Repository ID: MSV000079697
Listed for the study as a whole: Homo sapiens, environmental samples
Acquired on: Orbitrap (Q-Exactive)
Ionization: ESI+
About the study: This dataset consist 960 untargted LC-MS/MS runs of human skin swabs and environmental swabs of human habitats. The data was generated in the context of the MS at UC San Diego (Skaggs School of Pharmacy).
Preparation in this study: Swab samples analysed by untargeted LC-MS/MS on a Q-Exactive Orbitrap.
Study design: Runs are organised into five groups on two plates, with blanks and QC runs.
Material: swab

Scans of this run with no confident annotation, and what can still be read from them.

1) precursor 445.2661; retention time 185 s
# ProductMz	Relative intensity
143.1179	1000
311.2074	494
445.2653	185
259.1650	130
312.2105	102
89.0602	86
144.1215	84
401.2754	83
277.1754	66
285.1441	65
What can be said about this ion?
Small ions: 89.0602 C4H9O2+. Tentative formulas, best first: C20H37N4O7+ (84% of fragment height). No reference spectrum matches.

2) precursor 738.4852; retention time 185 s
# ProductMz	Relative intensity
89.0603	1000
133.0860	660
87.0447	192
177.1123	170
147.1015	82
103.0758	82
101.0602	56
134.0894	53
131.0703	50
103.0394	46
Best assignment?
Ion C33H72NO16+, likely [M+NH4]+ of C33H68O16; structure open. Class: Organooxygen compounds.
Peak assignments: 87.0447: C4H7O2+; 89.0603: C4H9O2+; 101.0602: C5H9O2+; 103.0394: C4H7O3+; 103.0758: C5H11O2+; 131.0703: C6H11O3+; 147.1015: C7H15O3+
Chance of each structure for C33H68O16 [M+NH4]+: CCCOCCOCCOCCOCCOCCOCCOCCOCCOCCOCCOCCOCCOCCOCCOCCO: 20%; other: 80%

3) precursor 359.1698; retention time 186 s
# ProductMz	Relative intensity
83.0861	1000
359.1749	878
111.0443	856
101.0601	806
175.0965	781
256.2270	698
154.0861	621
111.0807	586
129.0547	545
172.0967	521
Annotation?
Small ions: 83.0861 C6H11+. No formula scored well. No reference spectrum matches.

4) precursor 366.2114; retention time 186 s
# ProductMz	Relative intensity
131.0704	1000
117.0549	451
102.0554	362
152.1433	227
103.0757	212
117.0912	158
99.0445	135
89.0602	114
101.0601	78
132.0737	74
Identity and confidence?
Tentative formulas, best first: C16H32NO8+ (96% of fragment height). If C16H32NO8+: peaks explained: 152.1433 C10H18N+, 131.0704 C6H11O3+, 117.0912 C6H13O2+, 117.0549 C5H9O3+, 103.0757 C5H11O2+, 101.0601 C5H9O2+, 99.0445 C5H7O2+, 89.0602 C4H9O2+. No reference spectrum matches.

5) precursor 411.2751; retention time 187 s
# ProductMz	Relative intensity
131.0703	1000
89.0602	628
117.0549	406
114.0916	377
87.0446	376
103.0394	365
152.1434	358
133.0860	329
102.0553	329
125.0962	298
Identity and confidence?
Small ions: 152.1434 C10H18N+, 117.0549 C5H9O3+, 103.0394 C4H7O3+, 102.0553 C4H8NO2+, 89.0602 C4H9O2+, 87.0446 C4H7O2+. Often a marker: 89.0602 (polyethylene glycol unit); isomers are possible. No formula scored well. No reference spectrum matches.

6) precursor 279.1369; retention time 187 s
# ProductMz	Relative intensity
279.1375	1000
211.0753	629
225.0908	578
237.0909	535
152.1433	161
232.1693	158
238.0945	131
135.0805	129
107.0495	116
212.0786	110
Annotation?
[M+H]+ of C19H18O2; a weak lead is Oc1ccc2cc1Oc1ccc(cc1)CCC=CC=CC2 or something close to it.
Peak assignments: 107.0495: C7H7O+; 135.0805: C9H11O+; 211.0753: C14H11O2+ (C5H8 lost); 225.0908: C15H13O2+ (C4H6 lost); 237.0909: C16H13O2+ (C3H6 lost); 279.1375: precursor
Chance of each structure for C19H18O2 [M+H]+: Oc1ccc2cc1Oc1ccc(cc1)CCC=CC=CC2: 41%; Oc1ccc2cc1-c1cc(ccc1O)CCC=CC=CC2: 3%; other: 56%

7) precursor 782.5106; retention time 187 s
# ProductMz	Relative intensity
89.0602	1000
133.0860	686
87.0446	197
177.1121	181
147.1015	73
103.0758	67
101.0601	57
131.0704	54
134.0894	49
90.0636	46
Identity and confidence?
Tentative composition C35H76NO17+.
Peak assignments: 87.0446: C4H7O2+; 89.0602: C4H9O2+; 101.0601: C5H9O2+; 103.0758: C5H11O2+; 131.0704: C6H11O3+; 147.1015: C7H15O3+

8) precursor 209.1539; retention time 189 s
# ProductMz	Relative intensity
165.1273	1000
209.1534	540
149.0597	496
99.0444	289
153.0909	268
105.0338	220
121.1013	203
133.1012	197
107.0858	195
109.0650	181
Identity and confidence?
Ion C13H21O2+, likely [M+H]+ of C13H20O2; structure open.
Peak assignments: 99.0444: C5H7O2+; 105.0338: C7H5O+; 107.0858: C8H11+; 109.0650: C7H9O+; 121.1013: C9H13+ (C4H8O2 lost); 153.0909: C9H13O2+ (C4H8 lost); 165.1273: C11H17O+ (C2H4O lost); 209.1534: precursor

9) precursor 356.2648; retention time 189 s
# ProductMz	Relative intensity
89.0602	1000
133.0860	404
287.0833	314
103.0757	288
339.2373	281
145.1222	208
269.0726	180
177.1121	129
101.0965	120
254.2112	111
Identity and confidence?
Tentative composition C16H38NO7+.
Peak assignments: 89.0602: C4H9O2+; 101.0965: C6H13O+; 103.0757: C5H11O2+; 145.1222: C8H17O2+; 254.2112: C15H28NO2+; 339.2373: C16H35O7+ (NH3 lost)
Chance of each structure for C16H34O7 [M+NH4]+: CCCCOCCOCCOCCOCCOCCOCCO: 24%; other: 76%

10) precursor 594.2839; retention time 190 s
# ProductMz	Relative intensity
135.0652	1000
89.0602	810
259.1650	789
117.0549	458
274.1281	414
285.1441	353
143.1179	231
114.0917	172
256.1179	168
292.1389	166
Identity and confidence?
Small ions: 117.0549 C5H9O3+, 89.0602 C4H9O2+. Often a marker: 89.0602 (polyethylene glycol unit); isomers are possible. No formula scored well. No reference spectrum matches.

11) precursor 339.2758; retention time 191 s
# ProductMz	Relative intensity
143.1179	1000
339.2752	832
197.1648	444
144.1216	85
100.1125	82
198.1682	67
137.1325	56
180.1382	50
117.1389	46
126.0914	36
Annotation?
Ion C18H35N4O2+, likely [M+H]+ of C18H34N4O2; structure open.
Peak assignments: 100.1125: C6H14N+; 117.1389: C6H17N2+; 137.1325: C10H17+; 143.1179: C7H15N2O+; 180.1382: C11H18NO+; 197.1648: C11H21N2O+; 339.2752: precursor
Chance of each structure for C18H34N4O2 [M+H]+: CC1(C)CC(N=C=O)CC(C)(CNC(=O)NCCCCCCN)C1 (in silico): 19%; other: 81%

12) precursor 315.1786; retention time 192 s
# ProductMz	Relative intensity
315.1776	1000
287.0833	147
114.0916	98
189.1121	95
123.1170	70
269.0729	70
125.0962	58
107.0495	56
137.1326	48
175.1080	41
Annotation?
Small ions: 137.1326 C10H17+, 123.1170 C9H15+, 107.0495 C7H7O+. No formula scored well. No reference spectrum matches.

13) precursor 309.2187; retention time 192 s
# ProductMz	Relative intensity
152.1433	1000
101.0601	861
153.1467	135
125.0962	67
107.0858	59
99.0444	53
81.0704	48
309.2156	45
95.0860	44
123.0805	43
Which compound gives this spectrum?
Small ions: 152.1433 C10H18N+, 107.0858 C8H11+, 99.0444 C5H7O2+. Tentative formulas, best first: C17H29N2O3+ (90% of fragment height). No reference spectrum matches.

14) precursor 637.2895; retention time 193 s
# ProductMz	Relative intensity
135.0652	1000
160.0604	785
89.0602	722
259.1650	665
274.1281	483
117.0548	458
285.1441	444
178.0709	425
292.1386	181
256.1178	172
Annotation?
Small ions: 117.0548 C5H9O3+, 89.0602 C4H9O2+. Often a marker: 89.0602 (polyethylene glycol unit); isomers are possible. No formula scored well. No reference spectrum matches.

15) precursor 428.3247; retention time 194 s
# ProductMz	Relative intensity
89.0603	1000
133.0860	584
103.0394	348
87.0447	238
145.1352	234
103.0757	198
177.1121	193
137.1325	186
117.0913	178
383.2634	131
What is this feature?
Small ions: 137.1325 C10H17+, 103.0394 C4H7O3+, 89.0603 C4H9O2+, 87.0447 C4H7O2+. Often a marker: 89.0603 (polyethylene glycol unit); isomers are possible. No formula scored well. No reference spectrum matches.

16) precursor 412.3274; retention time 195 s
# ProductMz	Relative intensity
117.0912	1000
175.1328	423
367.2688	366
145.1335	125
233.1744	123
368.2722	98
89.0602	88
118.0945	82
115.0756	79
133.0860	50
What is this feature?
Tentative composition C20H46NO7+.
Peak assignments: 89.0602: C4H9O2+; 115.0756: C6H11O2+; 117.0912: C6H13O2+; 175.1328: C9H19O3+; 367.2688: C18H39O7+ (C2H7N lost)
Chance of each structure for C20H42O7 [M+NH4]+: CCOCC(C)OCC(C)OCC(C)OCC(C)OCC(C)OCC(C)O: 21%; CCOC(C)COC(C)COC(C)COC(C)COC(C)COC(C)CO: 9%; other: 70%

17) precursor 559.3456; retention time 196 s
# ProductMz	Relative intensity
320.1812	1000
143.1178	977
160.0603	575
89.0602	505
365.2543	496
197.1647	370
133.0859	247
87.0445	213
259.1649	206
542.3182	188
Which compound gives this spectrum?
Small ions: 89.0602 C4H9O2+, 87.0445 C4H7O2+. Often a marker: 89.0602 (polyethylene glycol unit); isomers are possible. Tentative formulas, best first: C30H47N4O6+ (93% of fragment height). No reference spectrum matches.

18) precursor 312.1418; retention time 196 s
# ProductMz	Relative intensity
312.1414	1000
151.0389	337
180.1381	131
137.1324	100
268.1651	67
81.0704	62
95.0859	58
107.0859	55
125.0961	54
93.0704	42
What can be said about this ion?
Small ions: 107.0859 C8H11+, 95.0859 C7H11+, 93.0704 C7H9+, 81.0704 C6H9+. No formula scored well. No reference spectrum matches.

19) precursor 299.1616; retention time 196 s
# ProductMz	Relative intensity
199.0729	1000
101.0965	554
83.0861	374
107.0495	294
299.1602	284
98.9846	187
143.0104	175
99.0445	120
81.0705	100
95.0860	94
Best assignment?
[M+H]+ of C12H27O6P; best candidate, uncertain: Bis(2-butoxyethyl) hydrogen phosphate, CCCCOCCOP(=O)(O)OCCOCCCC.
Peak assignments: 81.0705: C6H9+; 83.0861: C6H11+; 95.0860: C7H11+; 98.9846: H4O4P+; 99.0445: C5H7O2+; 101.0965: C6H13O+; 107.0495: C7H7O+; 143.0104: C2H8O5P+; 199.0729: C6H16O5P+; 299.1602: precursor
Chance of each structure for C12H27O6P [M+H]+: Bis(2-butoxyethyl) hydrogen phosphate, CCCCOCCOP(=O)(O)OCCOCCCC: 59%; other: 41%

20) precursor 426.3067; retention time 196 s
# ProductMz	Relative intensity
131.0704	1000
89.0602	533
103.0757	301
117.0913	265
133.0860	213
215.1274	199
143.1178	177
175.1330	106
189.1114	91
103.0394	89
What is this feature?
Tentative composition C20H44NO8+. Another ion of the same compound would help confirm this.
Peak assignments: 89.0602: C4H9O2+; 103.0394: C4H7O3+; 103.0757: C5H11O2+; 117.0913: C6H13O2+; 131.0704: C6H11O3+; 175.1330: C9H19O3+; 215.1274: C11H19O4+

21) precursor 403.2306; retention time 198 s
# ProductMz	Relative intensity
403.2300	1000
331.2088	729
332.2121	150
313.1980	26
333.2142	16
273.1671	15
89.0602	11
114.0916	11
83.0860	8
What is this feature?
Ion C18H36NaO8+, likely [M+Na]+ of C18H36O8; structure open.
Peak assignments: 331.2088: C15H32NaO6+ (C3H4O2 lost); 403.2300: precursor
Chance of each structure for C18H36O8 [M+Na]+: CC(O)COC(C)COC(C)COC(C)COC(C)COCCC(=O)O: 30%; CCC(C)COCCOCCOCCOCCOCCOCCC(=O)O: 12%; CC(O)COC(C)COC(C)COC(C)COC(C)COC(C)C(=O)O (in silico): 3%; other: 55%

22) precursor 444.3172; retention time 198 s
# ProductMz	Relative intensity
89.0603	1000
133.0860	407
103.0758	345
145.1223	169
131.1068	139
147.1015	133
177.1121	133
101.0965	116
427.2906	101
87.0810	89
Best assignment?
Ion C20H46NO9+, likely [M+NH4]+ of C20H42O9; structure open. Class: Organooxygen compounds.
Peak assignments: 87.0810: C5H11O+; 89.0603: C4H9O2+; 101.0965: C6H13O+; 103.0758: C5H11O2+; 131.1068: C7H15O2+; 145.1223: C8H17O2+; 147.1015: C7H15O3+; 427.2906: C20H43O9+ (NH3 lost)

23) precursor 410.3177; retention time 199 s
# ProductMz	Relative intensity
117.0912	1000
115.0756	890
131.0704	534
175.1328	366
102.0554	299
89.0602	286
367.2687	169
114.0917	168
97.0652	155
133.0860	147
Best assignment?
Small ions: 102.0554 C4H8NO2+, 97.0652 C6H9O+, 89.0602 C4H9O2+. Often a marker: 89.0602 (polyethylene glycol unit); isomers are possible. No formula scored well. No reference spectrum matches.

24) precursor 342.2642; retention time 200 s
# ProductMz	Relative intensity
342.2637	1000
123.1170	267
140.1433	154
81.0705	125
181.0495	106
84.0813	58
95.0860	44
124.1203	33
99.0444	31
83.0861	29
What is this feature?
Tentative composition C19H36NO4+.
Peak assignments: 81.0705: C6H9+; 83.0861: C6H11+; 84.0813: C5H10N+; 95.0860: C7H11+; 99.0444: C5H7O2+; 123.1170: C9H15+; 140.1433: C9H18N+; 342.2637: precursor

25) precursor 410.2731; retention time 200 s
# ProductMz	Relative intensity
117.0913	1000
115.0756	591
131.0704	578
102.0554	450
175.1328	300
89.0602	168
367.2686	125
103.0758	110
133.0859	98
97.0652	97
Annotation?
Losses from the precursor: HNCO to 367.2686. Small ions: 103.0758 C5H11O2+, 102.0554 C4H8NO2+, 97.0652 C6H9O+, 89.0602 C4H9O2+. Often a marker: 89.0602 (polyethylene glycol unit); isomers are possible. Tentative formulas, best first: C23H40NO3S+ (87% of fragment height); C19H40NO8+ (93% of fragment height). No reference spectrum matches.

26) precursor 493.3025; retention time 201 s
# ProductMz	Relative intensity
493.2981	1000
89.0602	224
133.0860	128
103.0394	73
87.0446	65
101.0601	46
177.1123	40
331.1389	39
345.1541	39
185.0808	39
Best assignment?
Small ions: 103.0394 C4H7O3+, 101.0601 C5H9O2+, 89.0602 C4H9O2+, 87.0446 C4H7O2+. Often a marker: 89.0602 (polyethylene glycol unit); isomers are possible. Tentative formulas, best first: C24H45O10+ (87% of fragment height). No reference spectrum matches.

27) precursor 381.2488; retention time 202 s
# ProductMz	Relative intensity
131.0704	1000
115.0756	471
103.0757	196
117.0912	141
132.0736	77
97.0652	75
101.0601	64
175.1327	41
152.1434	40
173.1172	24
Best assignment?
Tentative composition C18H37O8+. Another ion of the same compound would help confirm this.
Peak assignments: 97.0652: C6H9O+; 101.0601: C5H9O2+; 103.0757: C5H11O2+; 115.0756: C6H11O2+; 117.0912: C6H13O2+; 131.0704: C6H11O3+; 175.1327: C9H19O3+

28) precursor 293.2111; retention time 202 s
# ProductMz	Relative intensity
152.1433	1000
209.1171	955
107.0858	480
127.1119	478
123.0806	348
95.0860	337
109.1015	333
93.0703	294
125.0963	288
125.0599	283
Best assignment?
Ion formula C18H29O3+; adduct and structure open.
Peak assignments: 93.0703: C7H9+; 95.0860: C7H11+; 107.0858: C8H11+; 109.1015: C8H13+; 123.0806: C8H11O+; 125.0599: C7H9O2+; 125.0963: C8H13O+; 127.1119: C8H15O+; 209.1171: C12H17O3+ (C6H12 lost)

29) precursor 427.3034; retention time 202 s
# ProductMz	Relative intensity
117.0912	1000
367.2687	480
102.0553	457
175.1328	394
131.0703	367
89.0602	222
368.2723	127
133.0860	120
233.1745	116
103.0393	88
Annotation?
Small ions: 103.0393 C4H7O3+, 102.0553 C4H8NO2+, 89.0602 C4H9O2+. Often a marker: 89.0602 (polyethylene glycol unit); isomers are possible. No formula scored well. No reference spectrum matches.

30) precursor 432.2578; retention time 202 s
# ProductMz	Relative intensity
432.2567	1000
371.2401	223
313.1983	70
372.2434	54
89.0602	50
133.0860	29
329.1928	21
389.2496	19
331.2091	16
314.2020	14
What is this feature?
Small ions: 89.0602 C4H9O2+. Often a marker: 89.0602 (polyethylene glycol unit); isomers are possible. No formula scored well. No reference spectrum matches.

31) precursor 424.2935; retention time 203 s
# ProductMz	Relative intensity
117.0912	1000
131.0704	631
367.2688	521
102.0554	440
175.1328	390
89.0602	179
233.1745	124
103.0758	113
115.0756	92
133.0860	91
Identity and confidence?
Small ions: 103.0758 C5H11O2+, 102.0554 C4H8NO2+, 89.0602 C4H9O2+. Often a marker: 89.0602 (polyethylene glycol unit); isomers are possible. No formula scored well. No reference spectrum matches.

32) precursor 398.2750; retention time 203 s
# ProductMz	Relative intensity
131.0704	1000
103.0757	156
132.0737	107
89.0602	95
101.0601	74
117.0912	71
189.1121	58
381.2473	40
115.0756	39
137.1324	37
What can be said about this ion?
Tentative composition C18H40NO8+.
Peak assignments: 89.0602: C4H9O2+; 101.0601: C5H9O2+; 103.0757: C5H11O2+; 117.0912: C6H13O2+; 131.0704: C6H11O3+; 189.1121: C9H17O4+; 381.2473: C18H37O8+ (NH3 lost)

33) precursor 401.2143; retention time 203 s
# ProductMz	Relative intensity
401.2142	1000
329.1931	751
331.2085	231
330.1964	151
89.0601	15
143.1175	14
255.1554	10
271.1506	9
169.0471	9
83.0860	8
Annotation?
Tentative composition C18H34NaO8+.
Peak assignments: 329.1931: C15H30NaO6+ (C3H4O2 lost); 331.2085: C15H32NaO6+ (C3H2O2 lost); 401.2142: precursor

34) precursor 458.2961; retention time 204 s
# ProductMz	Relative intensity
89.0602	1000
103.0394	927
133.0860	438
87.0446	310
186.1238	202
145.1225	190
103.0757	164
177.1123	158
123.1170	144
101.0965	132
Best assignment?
Tentative composition C20H44NO10+. The call may need more than this one scan.
Peak assignments: 87.0446: C4H7O2+; 89.0602: C4H9O2+; 101.0965: C6H13O+; 103.0394: C4H7O3+; 103.0757: C5H11O2+; 123.1170: C9H15+; 145.1225: C8H17O2+
